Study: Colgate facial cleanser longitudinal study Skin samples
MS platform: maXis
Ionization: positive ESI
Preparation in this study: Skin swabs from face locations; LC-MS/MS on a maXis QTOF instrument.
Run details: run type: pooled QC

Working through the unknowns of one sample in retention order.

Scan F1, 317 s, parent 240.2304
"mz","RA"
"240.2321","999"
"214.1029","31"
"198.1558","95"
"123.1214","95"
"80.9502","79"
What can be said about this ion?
Ion formula probably C15H30NO+. A better scan would help confirm this.

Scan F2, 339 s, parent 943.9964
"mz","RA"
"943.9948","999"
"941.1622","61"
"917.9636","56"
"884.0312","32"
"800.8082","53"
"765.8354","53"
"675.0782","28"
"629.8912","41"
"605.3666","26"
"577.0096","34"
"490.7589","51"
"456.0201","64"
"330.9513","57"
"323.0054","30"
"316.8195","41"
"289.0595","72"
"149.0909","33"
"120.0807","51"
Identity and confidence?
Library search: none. No formula scored well. Small ions: 149.0909 C5H13N2O3+, 120.0807 C8H10N+. Often a marker: 120.0807 (phenylalanine immonium); isomers are possible.

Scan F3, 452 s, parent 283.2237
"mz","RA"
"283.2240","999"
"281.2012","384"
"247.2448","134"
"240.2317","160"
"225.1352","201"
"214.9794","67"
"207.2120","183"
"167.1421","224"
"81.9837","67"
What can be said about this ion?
Ion formula probably C15H32NaO3+. This ion alone may not settle the call.

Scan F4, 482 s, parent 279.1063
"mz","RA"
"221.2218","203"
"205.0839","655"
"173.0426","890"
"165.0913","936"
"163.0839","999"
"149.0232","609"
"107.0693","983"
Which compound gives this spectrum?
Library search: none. Tentative formulas, best first: C12H15N4O4+ 0.09. Small ions: 107.0693 C4H11O3+.

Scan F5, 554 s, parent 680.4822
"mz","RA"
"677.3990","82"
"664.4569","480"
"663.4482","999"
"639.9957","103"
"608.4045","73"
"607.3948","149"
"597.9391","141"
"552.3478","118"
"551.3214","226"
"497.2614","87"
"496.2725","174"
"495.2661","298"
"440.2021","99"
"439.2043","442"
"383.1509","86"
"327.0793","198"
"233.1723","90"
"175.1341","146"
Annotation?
Likely Tris(2,4-di-tert-butylphenyl)phosphate, CC(C)(C)c1ccc(OP(=O)(Oc2ccc(C(C)(C)C)cc2C(C)(C)C)Oc2ccc(C(C)(C)C)cc2C(C)(C)C)c(C(C)(C)C)c1 (C42H63O4P, [M+NH4]+). A better scan would help confirm this.
Structure candidates for C42H63O4P [M+NH4]+, most likely first: Tris(2,4-di-tert-butylphenyl)phosphate, CC(C)(C)c1ccc(OP(=O)(Oc2ccc(C(C)(C)C)cc2C(C)(C)C)Oc2ccc(C(C)(C)C)cc2C(C)(C)C)c(C(C)(C)C)c1: 74%; none of these: 26%
Peak formulas, by exact mass: 439.2043 C26H32O4P+; 495.2661 C30H40O4P+ (C12H27N lost); 607.3948 C38H56O4P+ (C4H11N lost); 663.4482 C42H64O4P+ (NH3 lost)

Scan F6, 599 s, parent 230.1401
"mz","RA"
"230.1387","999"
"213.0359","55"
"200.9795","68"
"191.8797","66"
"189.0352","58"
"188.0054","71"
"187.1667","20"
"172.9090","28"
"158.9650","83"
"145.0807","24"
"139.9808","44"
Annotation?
Ion formula probably C12H16N5+. This ion alone may not settle the call.
